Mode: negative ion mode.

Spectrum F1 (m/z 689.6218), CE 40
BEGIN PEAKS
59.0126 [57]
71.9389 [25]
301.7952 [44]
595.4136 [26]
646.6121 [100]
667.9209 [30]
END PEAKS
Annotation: Reads as inorganic or metal-containing ion. Estimated probability 0.80. It comes off at 8.1 min.

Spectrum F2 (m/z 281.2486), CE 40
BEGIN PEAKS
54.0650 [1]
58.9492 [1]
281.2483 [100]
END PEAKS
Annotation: Best ion formula, uncertain: C18H33O2-. A better scan would help confirm this. It comes off at 8.1 min.

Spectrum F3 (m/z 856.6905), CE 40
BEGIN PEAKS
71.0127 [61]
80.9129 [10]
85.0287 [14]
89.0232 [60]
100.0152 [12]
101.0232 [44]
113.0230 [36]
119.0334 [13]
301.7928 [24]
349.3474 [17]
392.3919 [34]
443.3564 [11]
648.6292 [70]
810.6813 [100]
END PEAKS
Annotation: Composition C49H94NO10-; not identified further. It comes off at 8.0 min.

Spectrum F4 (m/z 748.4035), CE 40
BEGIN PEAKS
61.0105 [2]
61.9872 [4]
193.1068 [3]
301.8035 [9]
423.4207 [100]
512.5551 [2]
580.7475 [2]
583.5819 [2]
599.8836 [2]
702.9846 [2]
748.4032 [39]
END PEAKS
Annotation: Candidate ion formulas, none certain: C38H58N3O12- 0.19. It comes off at 8.1 min.

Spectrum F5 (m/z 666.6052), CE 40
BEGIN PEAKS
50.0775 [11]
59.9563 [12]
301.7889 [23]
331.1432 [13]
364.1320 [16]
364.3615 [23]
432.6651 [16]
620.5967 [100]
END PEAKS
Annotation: Composition C41H80NO5-; not identified further. It comes off at 8.0 min.

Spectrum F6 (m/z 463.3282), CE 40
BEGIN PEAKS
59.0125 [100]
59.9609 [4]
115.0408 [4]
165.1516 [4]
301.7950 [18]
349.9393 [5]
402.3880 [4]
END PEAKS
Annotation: Best ion formula, uncertain: C24H47O8-. A better scan would help confirm this. It comes off at 8.1 min.

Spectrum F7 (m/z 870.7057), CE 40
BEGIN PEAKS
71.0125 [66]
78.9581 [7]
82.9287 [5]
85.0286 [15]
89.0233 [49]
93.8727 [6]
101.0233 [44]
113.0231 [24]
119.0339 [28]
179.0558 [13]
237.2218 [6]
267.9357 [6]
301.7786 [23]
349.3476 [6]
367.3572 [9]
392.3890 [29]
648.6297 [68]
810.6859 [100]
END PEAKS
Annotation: Best ion formula, uncertain: C50H96NO10-. A better scan would help confirm this. It comes off at 8.0 min.

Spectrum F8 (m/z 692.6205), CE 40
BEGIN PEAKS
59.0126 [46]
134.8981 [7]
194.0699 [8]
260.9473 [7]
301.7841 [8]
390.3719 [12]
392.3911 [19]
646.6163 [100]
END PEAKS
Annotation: Composition C43H82NO5-; not identified further. It comes off at 8.1 min.

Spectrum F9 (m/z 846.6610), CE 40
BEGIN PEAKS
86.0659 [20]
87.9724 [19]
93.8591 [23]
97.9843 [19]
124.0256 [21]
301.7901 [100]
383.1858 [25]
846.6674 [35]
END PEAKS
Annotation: Best ion formula, uncertain: C48H93ClNO8-. Another ion of the same compound would help confirm this. Much of the strong signal is not assigned to this ion. It comes off at 8.1 min.

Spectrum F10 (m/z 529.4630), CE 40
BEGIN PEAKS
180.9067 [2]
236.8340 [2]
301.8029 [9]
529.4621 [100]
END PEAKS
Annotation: Best ion formula, uncertain: C35H61O3-. A better scan would help confirm this. It comes off at 8.1 min.

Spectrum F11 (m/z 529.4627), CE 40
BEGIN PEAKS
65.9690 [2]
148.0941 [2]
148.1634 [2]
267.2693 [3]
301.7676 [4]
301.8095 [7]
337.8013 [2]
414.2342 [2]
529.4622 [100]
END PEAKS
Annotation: Best ion formula, uncertain: C35H61O3-. A better scan would help confirm this. It comes off at 8.0 min.

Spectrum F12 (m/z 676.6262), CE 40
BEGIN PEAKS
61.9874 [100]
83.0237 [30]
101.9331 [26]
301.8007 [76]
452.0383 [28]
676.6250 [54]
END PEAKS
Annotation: Reads as inorganic or metal-containing ion. Estimated probability 0.65. It comes off at 8.1 min.

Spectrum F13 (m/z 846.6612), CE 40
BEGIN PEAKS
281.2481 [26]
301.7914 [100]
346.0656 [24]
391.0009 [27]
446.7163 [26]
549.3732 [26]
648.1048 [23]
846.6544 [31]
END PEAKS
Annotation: Best ion formula, uncertain: C48H93ClNO8-. Another ion of the same compound would help confirm this. Much of the strong signal is not assigned to this ion. It comes off at 8.0 min.

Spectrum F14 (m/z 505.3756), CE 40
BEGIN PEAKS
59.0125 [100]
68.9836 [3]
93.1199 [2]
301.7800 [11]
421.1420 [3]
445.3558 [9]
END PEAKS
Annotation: Best ion formula, uncertain: C27H53O8-. A better scan would help confirm this. It comes off at 8.1 min.

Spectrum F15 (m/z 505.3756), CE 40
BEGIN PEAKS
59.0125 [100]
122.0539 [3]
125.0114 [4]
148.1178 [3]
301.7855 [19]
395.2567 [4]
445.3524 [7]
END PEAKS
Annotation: Best ion formula, uncertain: C27H53O8-. A better scan would help confirm this. It comes off at 8.0 min.

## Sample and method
Species: Homo sapiens; Rickettsia parkeri
MS platform: Thermo Q Exactive HF hybrid Orbitrap
Strain: A549
Material: A549 cells
Time: 4 days
Treatment: Rickettsia parkeri infection
Study: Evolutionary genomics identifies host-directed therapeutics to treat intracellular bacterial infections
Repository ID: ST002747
